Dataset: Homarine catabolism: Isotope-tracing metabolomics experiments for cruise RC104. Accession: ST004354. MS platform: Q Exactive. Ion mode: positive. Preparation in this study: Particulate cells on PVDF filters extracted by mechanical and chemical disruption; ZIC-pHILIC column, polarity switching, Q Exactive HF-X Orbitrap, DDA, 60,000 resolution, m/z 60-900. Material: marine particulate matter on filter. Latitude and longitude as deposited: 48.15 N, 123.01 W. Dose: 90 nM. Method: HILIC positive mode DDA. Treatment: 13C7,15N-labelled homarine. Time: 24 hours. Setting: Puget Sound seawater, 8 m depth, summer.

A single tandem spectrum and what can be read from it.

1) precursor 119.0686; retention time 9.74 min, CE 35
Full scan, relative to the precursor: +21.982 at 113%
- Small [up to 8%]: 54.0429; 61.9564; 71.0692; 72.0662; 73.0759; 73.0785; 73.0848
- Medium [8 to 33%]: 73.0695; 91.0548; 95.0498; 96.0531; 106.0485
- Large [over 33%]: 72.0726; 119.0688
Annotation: Tentative composition C8H8N+. The selected precursor is its M+1 isotope peak.
